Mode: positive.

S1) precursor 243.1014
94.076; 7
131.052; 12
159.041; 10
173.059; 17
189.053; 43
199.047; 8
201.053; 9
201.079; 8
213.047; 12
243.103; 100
Neutral losses: C3H6 to 201.053. Peaks explained: 201.053 C12H9O3+, 189.053 C11H9O3+, 173.059 C11H9O2+. The ion is C15H15O3+. Elutes at 9.2 min.

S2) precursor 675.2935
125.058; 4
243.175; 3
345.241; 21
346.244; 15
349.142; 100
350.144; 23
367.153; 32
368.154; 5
Tentative composition C40H44NaO8+. Elutes at 8.3 min.

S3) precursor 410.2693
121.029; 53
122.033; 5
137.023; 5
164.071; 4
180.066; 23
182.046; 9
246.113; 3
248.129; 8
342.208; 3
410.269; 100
Fragments: 180.066 C9H10NO3+, 121.029 C7H5O2+. Tentative composition C26H36NO3+. Elutes at 8.8 min.

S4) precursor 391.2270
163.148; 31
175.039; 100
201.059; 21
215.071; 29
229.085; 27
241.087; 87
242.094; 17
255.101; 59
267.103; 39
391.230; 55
Tentative composition C26H31O3+. A better scan would help confirm this. Elutes at 8.4 min.

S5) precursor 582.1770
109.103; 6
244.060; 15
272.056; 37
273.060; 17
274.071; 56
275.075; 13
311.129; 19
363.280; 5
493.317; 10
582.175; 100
Tentative composition C33H28NO9+. A better scan would help confirm this. Elutes at 8.8 min.

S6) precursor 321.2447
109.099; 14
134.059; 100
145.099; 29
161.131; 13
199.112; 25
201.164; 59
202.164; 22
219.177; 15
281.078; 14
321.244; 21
Tentative composition C20H33O3+. This ion alone may not settle the call. Some main peaks are unassigned, so the spectrum may be mixed. Elutes at 8.7 min.

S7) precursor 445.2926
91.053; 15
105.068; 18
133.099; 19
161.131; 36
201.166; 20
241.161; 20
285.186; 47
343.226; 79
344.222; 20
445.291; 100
Ion C25H42NaO5+, likely [M+Na]+ of C25H42O5; structure open. Likely class: Prenol lipids. A better scan would help confirm this. Elutes at 8.7 min.

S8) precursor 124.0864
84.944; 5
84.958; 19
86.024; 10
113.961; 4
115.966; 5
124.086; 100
Tentative composition C6H10N3+. A better scan would help confirm this. Elutes at 8.5 min.

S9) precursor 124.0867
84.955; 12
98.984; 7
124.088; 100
The ion is C6H10N3+. A better scan would help confirm this. Elutes at 8.9 min.

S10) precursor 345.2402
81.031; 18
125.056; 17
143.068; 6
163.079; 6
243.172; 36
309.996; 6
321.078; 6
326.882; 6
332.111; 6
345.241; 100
Tentative composition C20H34NaO3+. A better scan would help confirm this. Elutes at 8.6 min.

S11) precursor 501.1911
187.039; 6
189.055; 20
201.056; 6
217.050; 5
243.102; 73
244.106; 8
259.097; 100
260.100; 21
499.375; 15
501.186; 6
Assigned ions: 259.097 C15H15O4+, 243.102 C15H15O3+. Tentative composition C30H29O7+. Elutes at 8.6 min.

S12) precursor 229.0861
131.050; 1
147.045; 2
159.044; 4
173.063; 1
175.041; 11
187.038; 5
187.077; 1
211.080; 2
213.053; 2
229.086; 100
Neutral losses: C3H6 to 187.038. The ion is C14H13O3+. A better scan would help confirm this. Elutes at 8.7 min.

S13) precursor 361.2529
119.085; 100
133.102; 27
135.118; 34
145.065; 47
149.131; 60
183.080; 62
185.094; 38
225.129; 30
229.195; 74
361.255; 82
Low-mass fragments fit 135.118 C10H15+. Elutes at 8.4 min.

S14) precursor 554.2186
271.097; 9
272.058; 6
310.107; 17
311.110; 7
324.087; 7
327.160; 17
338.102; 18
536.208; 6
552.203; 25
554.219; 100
Neutral losses: H2O to 536.208. Tentative formulas, best first: C30H36NO7S+ (score 0.32, explains 100%). Elutes at 8.3 min.

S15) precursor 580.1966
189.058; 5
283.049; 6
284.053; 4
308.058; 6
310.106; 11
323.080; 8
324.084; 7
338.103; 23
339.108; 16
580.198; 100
Assigned ions: 339.108 C16H19O8+, 338.103 C19H16NO5+. Ion C34H30NO8+, likely [M+H]+ of C34H29NO8; structure open. Elutes at 9.1 min.

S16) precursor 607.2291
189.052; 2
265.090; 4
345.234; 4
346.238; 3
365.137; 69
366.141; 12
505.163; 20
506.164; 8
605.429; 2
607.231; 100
Tentative composition C35H36NaO8+. Elutes at 8.4 min.

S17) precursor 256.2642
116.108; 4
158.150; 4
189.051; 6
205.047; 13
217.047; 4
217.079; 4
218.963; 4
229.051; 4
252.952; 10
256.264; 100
Tentative composition C16H34NO+. A better scan would help confirm this. Elutes at 9.1 min.

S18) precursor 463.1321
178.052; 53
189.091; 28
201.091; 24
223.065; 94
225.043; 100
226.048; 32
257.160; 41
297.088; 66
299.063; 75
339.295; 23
Tentative composition C23H22F3N2O3S+. A better scan would help confirm this. Elutes at 9.1 min.

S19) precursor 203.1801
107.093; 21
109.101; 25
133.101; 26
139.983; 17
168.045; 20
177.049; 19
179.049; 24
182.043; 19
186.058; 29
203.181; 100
Low-mass fragments fit 133.101 C10H13+, 109.101 C8H13+. Elutes at 9.1 min.

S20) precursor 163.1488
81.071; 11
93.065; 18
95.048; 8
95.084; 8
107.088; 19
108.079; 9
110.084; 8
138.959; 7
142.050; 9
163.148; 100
The ion is C12H19+. A better scan would help confirm this. Elutes at 8.5 min.

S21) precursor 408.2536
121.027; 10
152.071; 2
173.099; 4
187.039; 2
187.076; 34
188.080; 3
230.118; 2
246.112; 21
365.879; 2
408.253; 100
Tentative composition C26H34NO3+. A better scan would help confirm this. Elutes at 9.2 min.

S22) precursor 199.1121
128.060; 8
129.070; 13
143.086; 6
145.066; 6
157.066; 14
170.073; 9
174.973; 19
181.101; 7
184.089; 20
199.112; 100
Neutral losses: H2O to 181.101, C3H6 to 157.066. Fragment formulas: 157.066 C11H9O+, 129.070 C10H9+. Tentative composition C14H15O+. Elutes at 8.7 min.
Candidates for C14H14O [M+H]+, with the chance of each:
- 3,9-dimethyl-3,4-dihydrodibenzofuran, Cc1cccc2oc3c(c12)C=CC(C)C3: 0.13
- C=C1CCC2(C)c3ccccc3C(=O)C12: 0.04
- 3,3-dimethyl-4H-dibenzofuran, CC1(C)C=Cc2c(oc3ccccc23)C1: 0.04
- something else: 0.79

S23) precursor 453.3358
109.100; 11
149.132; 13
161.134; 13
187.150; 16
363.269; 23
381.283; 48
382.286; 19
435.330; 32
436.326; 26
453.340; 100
Low-mass fragments fit 149.132 C11H17+. Elutes at 8.8 min.

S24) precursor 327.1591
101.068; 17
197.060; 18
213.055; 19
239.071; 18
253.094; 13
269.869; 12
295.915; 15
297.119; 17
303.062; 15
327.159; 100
Main product ions: 239.071 C15H11O3+, 213.055 C13H9O3+, 197.060 C13H9O2+. Tentative composition C20H23O4+. Some main peaks are unassigned, so the spectrum may be mixed. Elutes at 9.2 min.

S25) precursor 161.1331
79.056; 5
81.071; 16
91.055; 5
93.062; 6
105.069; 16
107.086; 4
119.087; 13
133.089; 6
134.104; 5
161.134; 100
Possibly a dimer of the ion at 81.071. Neutral losses: C3H6 to 119.087, C4H8 to 105.069. Low-mass fragments fit 107.086 C8H11+, 81.071 C6H9+, 79.056 C6H7+. Elutes at 8.7 min.

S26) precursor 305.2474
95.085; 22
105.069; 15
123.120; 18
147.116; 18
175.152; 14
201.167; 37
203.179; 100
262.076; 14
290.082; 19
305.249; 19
Fragment formulas: 203.179 C15H23+, 147.116 C11H15+, 95.085 C7H11+. Ion C20H33O2+, likely [M+H]+ of C20H32O2; structure open. Elutes at 8.5 min.

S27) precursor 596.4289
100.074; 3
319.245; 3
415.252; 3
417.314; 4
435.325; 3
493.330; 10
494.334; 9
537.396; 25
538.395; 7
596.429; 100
Unassigned. Elutes at 8.8 min.

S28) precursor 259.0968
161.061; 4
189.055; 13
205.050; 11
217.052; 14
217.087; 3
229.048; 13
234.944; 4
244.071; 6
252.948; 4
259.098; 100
Neutral losses: C2H2O to 217.087. Fragment formulas: 229.048 C13H9O4+, 189.055 C11H9O3+. The ion is C15H15O4+. Possibly formed in the source. Elutes at 8.4 min.

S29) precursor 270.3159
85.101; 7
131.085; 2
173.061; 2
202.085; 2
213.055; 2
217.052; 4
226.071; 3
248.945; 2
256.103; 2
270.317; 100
Tentative composition C18H40N+. Elutes at 8.3 min.

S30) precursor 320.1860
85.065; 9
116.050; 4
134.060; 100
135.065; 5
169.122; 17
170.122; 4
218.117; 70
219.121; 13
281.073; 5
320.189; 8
Peaks explained: 218.117 C13H16NO2+, 134.060 C8H8NO+. Tentative composition C18H26NO4+. Elutes at 8.6 min.

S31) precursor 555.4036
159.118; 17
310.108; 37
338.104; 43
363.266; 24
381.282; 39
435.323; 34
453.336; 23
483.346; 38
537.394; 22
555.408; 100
Neutral losses: H2O to 537.394. Tentative composition C35H55O5+. A better scan would help confirm this. Elutes at 8.7 min.

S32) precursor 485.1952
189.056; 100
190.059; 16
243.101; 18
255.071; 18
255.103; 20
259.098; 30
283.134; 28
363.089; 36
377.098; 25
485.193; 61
Ion C30H29O6+, likely [M+H]+ of C30H28O6; structure open. Likely class: Coumarins and derivatives. A better scan would help confirm this. Elutes at 8.5 min.

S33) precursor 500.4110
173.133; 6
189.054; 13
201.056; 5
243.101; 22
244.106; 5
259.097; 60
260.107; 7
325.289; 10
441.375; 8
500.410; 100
Tentative formulas, best first: C32H54NO3+ (score 0.58, explains 78%). If C32H54NO3+: fragment formulas: 325.289 C24H37+, 243.101 C15H15O3+, 189.054 C11H9O3+. Elutes at 8.6 min.

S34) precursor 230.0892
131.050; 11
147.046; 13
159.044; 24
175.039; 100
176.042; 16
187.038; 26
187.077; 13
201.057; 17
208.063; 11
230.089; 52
Ion C14H13O3+, likely [M+H]+ of C14H12O3; structure open. The selected precursor is its M+1 isotope peak. Elutes at 9.0 min.

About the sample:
Sample origin: Citrus sinensis
Mass spectrometer: maXis 4G
Preparation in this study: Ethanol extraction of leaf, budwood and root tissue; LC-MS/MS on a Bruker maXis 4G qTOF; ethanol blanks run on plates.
Material: Roots
Health: Sick
Extract: ethanol
Strain: Parson Brown scion
Setting: orchard grove
Disease rating: 4.5
Genotype: rootstock Sour Orange
Project: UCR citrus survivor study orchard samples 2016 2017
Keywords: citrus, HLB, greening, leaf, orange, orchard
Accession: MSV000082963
